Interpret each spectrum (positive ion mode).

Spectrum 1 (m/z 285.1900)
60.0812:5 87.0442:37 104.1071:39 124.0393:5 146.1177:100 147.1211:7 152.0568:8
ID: Small ions: 104.1071 C5H14NO+, 87.0442 C4H7O2+. Commonly read as 104.1071 (choline), though other structures fit. It comes off at 0.3 min.

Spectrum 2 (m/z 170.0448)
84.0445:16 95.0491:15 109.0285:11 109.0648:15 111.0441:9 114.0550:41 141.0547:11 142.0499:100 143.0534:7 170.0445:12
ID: Likely formula C7H7NO4 ([M+H]+, ion C7H8NO4+). It comes off at 0.4 min.

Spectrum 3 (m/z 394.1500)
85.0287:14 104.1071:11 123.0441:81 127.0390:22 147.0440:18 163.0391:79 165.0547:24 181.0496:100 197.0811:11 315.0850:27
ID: Fragments: 315.0850 C17H15O6+, 181.0496 C9H9O4+, 163.0391 C9H7O3+, 123.0441 C7H7O2+. Tentative composition C19H24NO8+. It comes off at 0.5 min.

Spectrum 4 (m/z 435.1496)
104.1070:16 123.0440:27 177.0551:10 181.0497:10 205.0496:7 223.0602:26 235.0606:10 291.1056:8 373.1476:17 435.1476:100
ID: Tentative composition C18H27O12+. This ion alone may not settle the call. It comes off at 0.5 min.

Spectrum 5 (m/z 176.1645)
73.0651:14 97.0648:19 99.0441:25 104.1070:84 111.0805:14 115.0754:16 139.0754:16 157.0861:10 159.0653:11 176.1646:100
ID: Likely formula C9H21NO2 ([M+H]+, ion C9H22NO2+). It comes off at 0.6 min.

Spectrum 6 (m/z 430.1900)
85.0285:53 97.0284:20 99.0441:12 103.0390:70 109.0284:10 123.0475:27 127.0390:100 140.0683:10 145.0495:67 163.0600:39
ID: Small ions: 103.0390 C4H7O3+, 85.0285 C4H5O2+. It comes off at 0.6 min.

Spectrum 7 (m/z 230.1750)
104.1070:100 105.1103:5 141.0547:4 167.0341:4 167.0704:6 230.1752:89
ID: Likely formula C12H23NO3 ([M+H]+, ion C12H24NO3+). It comes off at 0.6 min.

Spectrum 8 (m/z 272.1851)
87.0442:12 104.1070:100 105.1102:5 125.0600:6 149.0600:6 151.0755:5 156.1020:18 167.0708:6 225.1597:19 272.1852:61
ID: Tentative composition C14H26NO4+. This spectrum alone may not be enough to confirm it. It comes off at 0.6 min.

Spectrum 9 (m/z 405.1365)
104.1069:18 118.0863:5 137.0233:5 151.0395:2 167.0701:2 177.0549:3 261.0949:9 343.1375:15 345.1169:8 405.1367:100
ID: Likely formula C15H26O11 ([M+Na]+, ion C15H26NaO11+). This ion alone may not settle the call. It comes off at 0.7 min.

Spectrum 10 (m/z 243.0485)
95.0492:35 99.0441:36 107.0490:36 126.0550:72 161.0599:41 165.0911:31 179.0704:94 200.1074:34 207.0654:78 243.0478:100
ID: Unknown. It comes off at 0.7 min.

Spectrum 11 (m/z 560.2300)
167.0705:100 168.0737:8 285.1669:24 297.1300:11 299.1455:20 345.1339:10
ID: Tentative composition C25H38NO13+. This ion alone may not settle the call. It comes off at 1.1 min.

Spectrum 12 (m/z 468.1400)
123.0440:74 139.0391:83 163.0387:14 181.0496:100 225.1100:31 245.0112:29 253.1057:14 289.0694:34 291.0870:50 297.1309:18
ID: Candidate ion formulas, none certain: C23H22N3O8+ (score 0.10, explains 86%). It comes off at 1.1 min.

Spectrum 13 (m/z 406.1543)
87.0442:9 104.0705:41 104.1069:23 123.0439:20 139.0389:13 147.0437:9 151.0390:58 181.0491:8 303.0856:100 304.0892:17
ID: Small ions: 104.1069 C5H14NO+, 104.0705 C4H10NO2+, 87.0442 C4H7O2+. Commonly read as 104.1069 (choline), though other structures fit. It comes off at 1.3 min.

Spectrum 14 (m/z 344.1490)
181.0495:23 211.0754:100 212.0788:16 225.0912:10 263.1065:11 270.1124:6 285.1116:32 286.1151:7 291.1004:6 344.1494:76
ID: Tentative composition C19H22NO5+. It comes off at 1.4 min.

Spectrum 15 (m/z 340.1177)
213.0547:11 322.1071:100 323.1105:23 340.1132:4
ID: Fragment formulas: 322.1071 C19H16NO4+, 213.0547 C13H9O3+. Likely formula C19H17NO5 ([M+H]+, ion C19H18NO5+). It comes off at 1.5 min.

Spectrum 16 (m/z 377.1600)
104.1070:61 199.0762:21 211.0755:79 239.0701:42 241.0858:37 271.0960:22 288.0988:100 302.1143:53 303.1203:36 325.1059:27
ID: Likely formula C20H24O7 ([M+H]+, ion C20H25O7+). It comes off at 1.6 min.

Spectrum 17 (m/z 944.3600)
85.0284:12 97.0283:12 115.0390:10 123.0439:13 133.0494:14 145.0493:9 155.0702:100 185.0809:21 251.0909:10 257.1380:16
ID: Small ions: 115.0390 C5H7O3+, 85.0284 C4H5O2+. It comes off at 1.6 min.

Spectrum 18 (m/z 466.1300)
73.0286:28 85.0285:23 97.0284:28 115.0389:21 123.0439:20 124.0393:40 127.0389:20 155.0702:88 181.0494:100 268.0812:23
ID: Candidate ion formulas, none certain: C16H24N3O13+ (score 0.20, explains 100%). Small ions: 115.0389 C5H7O3+, 85.0285 C4H5O2+, 73.0286 C3H5O2+. It comes off at 1.7 min.

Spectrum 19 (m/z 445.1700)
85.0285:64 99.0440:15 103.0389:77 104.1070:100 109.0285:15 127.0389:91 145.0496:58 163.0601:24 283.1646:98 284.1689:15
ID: Likely formula C20H28O11 ([M+H]+, ion C20H29O11+). Likely class: Saccharolipids. It comes off at 1.7 min.
Possible structures for C20H28O11 [M+H]+ (probability): CC(O)(CC(=O)O)CC(=O)OCC1OC(OCCc2ccc(O)cc2)C(O)C(O)C1O (in silico): 0.21; CC(O)(CC(=O)O)CC(=O)OCC1OC(Oc2ccc(CCO)cc2)C(O)C(O)C1O: 0.04; other: 0.75

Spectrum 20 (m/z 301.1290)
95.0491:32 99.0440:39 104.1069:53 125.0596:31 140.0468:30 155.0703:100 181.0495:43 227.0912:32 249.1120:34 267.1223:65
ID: Candidate ion formulas, none certain: C15H17N4O3+ (score 0.41, explains 100%). Losses from the precursor: C6H10O4 to 155.0703. Small ions: 104.1069 C5H14NO+. Commonly read as 104.1069 (choline), though other structures fit. It comes off at 1.7 min.

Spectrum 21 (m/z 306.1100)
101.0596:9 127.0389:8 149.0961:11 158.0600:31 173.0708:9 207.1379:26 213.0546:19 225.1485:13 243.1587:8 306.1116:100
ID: Candidate ion formulas, none certain: C11H20N3O5S+ (score 0.15, explains 92%). It comes off at 1.8 min.

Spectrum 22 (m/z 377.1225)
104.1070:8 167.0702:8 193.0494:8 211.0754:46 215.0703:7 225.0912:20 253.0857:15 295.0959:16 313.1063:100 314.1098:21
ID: Likely formula C19H20O8 ([M+H]+, ion C19H21O8+). It comes off at 1.8 min.

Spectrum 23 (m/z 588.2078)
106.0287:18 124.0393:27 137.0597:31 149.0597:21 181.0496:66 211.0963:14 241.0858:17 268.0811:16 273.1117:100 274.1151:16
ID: Candidate ion formulas, none certain: C29H34NO12+ (score 0.31, explains 94%). It comes off at 1.9 min.

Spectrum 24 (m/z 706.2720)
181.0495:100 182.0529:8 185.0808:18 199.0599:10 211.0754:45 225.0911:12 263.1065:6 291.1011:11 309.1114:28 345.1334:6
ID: Peaks explained: 309.1114 C19H17O4+, 211.0754 C14H11O2+, 181.0495 C9H9O4+. Tentative composition C34H44NO15+. It comes off at 2.0 min.

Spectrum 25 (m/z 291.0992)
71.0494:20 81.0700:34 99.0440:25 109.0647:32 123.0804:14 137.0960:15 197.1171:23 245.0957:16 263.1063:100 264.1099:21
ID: Candidate ion formulas, none certain: C19H15O3+ (score 0.49, explains 85%); C13H20ClO5+ (score 0.17, explains 91%). Small ions: 81.0700 C6H9+. It comes off at 2.2 min.

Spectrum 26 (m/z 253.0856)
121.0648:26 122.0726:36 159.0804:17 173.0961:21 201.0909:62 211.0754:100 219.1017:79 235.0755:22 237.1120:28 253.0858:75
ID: Likely formula C16H12O3 ([M+H]+, ion C16H13O3+). It comes off at 2.3 min.

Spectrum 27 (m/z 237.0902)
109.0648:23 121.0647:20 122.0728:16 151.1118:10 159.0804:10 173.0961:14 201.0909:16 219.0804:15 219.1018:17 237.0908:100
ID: Fragments: 219.0804 C16H11O+, 121.0647 C8H9O+. Tentative composition C16H13O2+. It comes off at 2.3 min.

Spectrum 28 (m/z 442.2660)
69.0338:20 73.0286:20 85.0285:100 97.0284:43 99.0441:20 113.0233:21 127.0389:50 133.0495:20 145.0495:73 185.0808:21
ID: Likely CCCCCCCCOC1OC(COC2OCC(O)C(O)C2O)C(O)C(O)C1O or a close isomer (C19H36O10, [M+NH4]+). It comes off at 2.4 min.
Possible structures for C19H36O10 [M+NH4]+ (probability): CCCCCCCCOC1OC(COC2OCC(O)C(O)C2O)C(O)C(O)C1O: 0.14; other: 0.86

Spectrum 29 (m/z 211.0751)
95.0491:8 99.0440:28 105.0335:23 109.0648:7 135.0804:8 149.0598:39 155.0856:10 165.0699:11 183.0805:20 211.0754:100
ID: Main product ions: 183.0805 C13H11O+, 165.0699 C13H9+, 155.0856 C12H11+, 105.0335 C7H5O+, 95.0491 C6H7O+. Ion formula C14H11O2+; adduct and structure open. Possibly formed in the source. It comes off at 2.6 min.

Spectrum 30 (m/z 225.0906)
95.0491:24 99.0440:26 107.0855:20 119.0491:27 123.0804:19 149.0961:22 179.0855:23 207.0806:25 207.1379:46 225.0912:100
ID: Fragments: 119.0491 C8H7O+, 99.0440 C5H7O2+. Tentative composition C15H13O2+. It comes off at 2.7 min.

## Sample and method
Organism: Homo sapiens
Acquired on: Q Exactive
Sample: method: C18 reverse phase, positive ESI, Q Exactive; material: oral cavity swab; time: day 8; extract: ethanol-water (9:1)
Tags: SEED, untargeted metabolomics, fecal
